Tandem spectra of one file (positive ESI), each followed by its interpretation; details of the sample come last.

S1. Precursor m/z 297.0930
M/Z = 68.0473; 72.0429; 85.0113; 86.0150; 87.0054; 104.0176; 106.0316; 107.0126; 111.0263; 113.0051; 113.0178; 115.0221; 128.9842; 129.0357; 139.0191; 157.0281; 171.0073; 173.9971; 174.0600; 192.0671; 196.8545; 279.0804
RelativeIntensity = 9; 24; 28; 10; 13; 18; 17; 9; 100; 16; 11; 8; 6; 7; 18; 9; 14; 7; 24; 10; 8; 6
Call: Formula candidates: C13H18ClN4S+, score 0.11. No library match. Retention time: 3.2 min.

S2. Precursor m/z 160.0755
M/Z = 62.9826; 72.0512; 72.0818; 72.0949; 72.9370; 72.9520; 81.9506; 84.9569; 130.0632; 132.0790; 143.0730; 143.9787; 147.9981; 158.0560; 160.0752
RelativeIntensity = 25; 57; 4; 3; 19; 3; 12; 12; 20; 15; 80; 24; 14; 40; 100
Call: C10H10NO+; most likely C10H9NO as [M+H]+. No structure assigned. Retention time: 3.2 min.

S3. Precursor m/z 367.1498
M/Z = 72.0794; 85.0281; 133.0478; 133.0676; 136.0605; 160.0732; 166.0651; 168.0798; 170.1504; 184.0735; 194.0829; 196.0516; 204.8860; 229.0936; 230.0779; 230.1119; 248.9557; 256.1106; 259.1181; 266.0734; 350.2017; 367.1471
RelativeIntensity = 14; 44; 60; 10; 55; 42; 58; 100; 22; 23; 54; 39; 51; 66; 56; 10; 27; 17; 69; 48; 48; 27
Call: Fragments with one fitting formula: 85.0281 C4H5O2+. Formula candidates: C17H23N2O7+, score 0.23. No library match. Retention time: 3.3 min.

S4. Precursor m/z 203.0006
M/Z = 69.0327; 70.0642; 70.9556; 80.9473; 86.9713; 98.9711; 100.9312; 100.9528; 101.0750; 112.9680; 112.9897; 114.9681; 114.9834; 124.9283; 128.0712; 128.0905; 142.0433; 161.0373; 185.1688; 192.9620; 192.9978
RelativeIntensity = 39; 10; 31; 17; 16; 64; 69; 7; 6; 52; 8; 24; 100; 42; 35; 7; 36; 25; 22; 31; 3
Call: No confident formula. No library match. Retention time: 3.2 min.

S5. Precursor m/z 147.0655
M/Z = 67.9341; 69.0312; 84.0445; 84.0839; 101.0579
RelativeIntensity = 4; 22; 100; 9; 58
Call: C6H11O4+; most likely C6H10O4 as [M+H]+. No structure assigned. Some main peaks are unassigned, so the spectrum may be mixed. Retention time: 2.8 min.

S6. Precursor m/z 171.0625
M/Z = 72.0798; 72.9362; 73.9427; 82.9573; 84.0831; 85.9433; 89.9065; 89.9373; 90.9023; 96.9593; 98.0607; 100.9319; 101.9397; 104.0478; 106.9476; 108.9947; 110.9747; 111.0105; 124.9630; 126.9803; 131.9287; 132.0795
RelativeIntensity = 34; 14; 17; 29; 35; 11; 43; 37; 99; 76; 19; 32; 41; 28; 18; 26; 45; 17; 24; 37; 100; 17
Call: Fragments with one fitting formula: 98.0607 C5H8NO+. No confident formula. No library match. Retention time: 3.0 min.

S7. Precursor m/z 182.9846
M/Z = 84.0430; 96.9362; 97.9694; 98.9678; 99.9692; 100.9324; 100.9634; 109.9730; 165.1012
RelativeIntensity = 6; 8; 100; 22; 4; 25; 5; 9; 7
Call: Reads as inorganic or metal-containing ion. Retention time: 3.3 min.

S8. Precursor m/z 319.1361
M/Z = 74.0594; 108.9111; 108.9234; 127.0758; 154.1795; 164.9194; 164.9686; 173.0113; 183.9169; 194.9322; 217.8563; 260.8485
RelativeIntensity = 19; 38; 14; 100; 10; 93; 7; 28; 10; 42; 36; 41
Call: Fragments with one fitting formula: 127.0758 C7H11O2+, 74.0594 C3H8NO+. No confident formula. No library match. Retention time: 3.1 min.

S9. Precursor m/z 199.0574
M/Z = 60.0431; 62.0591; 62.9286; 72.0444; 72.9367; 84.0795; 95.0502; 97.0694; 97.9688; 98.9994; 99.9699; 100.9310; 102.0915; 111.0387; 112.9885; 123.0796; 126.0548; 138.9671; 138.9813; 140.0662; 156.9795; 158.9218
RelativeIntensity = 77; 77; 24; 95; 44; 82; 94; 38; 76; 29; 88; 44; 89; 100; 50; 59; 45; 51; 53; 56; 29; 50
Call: Fragments with one fitting formula: 62.0591 C2H8NO+. No confident formula. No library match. Retention time: 3.2 min.

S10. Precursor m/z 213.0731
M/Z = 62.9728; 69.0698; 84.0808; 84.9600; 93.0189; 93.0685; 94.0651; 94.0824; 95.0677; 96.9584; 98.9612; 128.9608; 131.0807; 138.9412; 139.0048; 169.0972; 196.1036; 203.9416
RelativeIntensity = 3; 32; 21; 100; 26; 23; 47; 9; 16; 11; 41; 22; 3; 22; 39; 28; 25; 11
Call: Fragments with one fitting formula: 94.0651 C6H8N+, 69.0698 C5H9+. No confident formula. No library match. Retention time: 3.1 min.

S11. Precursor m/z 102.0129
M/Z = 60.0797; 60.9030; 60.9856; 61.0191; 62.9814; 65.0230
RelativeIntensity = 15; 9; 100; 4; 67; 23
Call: Reads as inorganic or metal-containing ion. This scan alone may not settle the call. Retention time: 3.1 min.

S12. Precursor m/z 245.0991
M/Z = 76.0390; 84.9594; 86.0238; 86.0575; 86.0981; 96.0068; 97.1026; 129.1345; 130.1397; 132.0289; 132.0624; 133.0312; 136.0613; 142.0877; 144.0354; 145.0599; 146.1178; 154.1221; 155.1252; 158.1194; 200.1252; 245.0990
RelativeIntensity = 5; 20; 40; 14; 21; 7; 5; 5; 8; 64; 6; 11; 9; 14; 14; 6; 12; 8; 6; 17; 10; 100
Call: Fragments with one fitting formula: 86.0238 C3H4NO2+, 76.0390 C2H6NO2+. No confident formula. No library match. Retention time: 3.1 min.

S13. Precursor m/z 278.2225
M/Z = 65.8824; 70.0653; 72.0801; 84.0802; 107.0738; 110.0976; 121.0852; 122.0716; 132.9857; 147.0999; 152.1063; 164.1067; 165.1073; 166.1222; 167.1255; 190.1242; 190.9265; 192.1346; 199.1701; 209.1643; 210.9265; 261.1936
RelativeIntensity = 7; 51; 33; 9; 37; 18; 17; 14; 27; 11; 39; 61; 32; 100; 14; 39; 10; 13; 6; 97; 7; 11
annotation = -; C4H8N+; C4H10N+; C5H10N+; C7H9N+•; -; -; C6H8N3+; -; -; C9H14NO+; C10H14NO+; -; C10H16NO+; -; -; -; -; -; C12H21N2O+ loss of C4H7N; -; -
Call: C16H28N3O+; most likely C16H27N3O as [M+H]+. No structure assigned. Retention time: 2.7 min.

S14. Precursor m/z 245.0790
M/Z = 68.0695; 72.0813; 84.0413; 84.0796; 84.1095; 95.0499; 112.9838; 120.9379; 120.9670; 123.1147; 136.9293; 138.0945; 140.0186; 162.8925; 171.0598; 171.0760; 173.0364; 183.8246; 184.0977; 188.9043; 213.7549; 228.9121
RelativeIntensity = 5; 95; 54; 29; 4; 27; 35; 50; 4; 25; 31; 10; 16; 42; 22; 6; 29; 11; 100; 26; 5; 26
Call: Fragments with one fitting formula: 95.0499 C6H7O+, 72.0813 C4H10N+. No confident formula. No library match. Retention time: 3.3 min.

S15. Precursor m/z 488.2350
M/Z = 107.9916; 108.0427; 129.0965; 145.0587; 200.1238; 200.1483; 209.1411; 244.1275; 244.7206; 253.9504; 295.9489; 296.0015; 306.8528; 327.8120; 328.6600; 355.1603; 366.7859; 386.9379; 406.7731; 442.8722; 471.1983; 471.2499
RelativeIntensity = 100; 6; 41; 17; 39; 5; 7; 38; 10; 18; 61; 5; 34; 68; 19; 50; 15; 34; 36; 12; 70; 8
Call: Best ion formula, uncertain: C20H34N5O9+. This scan alone may not settle the call. Some main peaks are unassigned, so the spectrum may be mixed. Retention time: 3.0 min.

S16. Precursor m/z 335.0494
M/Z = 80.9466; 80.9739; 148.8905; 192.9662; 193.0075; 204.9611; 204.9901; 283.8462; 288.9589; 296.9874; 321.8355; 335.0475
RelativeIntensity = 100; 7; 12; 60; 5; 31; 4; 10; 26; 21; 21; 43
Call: Reads as inorganic or metal-containing ion. Retention time: 3.2 min.

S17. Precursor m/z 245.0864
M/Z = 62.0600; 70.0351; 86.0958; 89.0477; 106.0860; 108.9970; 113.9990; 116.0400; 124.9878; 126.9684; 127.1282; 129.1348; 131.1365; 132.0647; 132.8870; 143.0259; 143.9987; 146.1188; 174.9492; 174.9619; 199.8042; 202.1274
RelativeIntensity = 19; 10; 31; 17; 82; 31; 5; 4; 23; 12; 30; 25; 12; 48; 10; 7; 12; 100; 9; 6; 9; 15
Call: Fragments with one fitting formula: 132.0647 C5H10NO3+, 106.0860 C4H12NO2+, 62.0600 C2H8NO+. No confident formula. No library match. Retention time: 2.9 min.

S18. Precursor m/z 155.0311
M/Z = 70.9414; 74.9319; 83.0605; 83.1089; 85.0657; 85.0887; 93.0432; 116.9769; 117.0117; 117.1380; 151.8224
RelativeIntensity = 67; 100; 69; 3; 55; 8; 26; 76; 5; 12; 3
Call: No confident formula. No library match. Retention time: 3.0 min.

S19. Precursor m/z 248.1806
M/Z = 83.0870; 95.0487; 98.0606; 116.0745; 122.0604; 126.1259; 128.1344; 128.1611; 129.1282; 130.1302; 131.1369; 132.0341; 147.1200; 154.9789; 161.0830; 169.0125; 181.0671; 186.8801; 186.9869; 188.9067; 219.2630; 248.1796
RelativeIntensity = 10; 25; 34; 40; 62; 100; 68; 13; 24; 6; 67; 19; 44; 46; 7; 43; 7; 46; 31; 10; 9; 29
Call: Fragments with one fitting formula: 129.1282 C8H17O+. No confident formula. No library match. Retention time: 3.0 min.

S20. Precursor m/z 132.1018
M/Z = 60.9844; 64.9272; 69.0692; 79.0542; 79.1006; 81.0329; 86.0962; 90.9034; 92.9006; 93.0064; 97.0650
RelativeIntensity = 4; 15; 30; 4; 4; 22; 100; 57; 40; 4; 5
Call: C6H14NO2+; most likely C6H13NO2 as [M+H]+. No structure assigned. Some main peaks are unassigned, so the spectrum may be mixed. Retention time: 3.0 min.

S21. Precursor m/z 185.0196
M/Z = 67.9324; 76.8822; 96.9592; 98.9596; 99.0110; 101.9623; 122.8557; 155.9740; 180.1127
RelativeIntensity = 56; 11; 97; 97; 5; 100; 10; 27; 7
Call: Reads as inorganic or metal-containing ion. Retention time: 2.8 min.

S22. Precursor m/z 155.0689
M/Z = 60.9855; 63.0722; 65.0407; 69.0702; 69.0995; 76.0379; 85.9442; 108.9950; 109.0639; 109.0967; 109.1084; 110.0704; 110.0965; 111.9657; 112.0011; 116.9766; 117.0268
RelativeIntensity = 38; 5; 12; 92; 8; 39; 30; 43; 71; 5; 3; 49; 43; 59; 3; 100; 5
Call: Neutral losses: CH2O2 to 109.0639. Fragments with one fitting formula: 110.0704 C5H8N3+, 69.0702 C5H9+. No confident formula. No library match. Retention time: 3.1 min.

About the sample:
Source: Homo sapiens
Instrument: 6540 Q-TOF LC/MS
Time: 16 h
Treatment: IL-12/IL-18 plus anti-CD3/CD28
Material: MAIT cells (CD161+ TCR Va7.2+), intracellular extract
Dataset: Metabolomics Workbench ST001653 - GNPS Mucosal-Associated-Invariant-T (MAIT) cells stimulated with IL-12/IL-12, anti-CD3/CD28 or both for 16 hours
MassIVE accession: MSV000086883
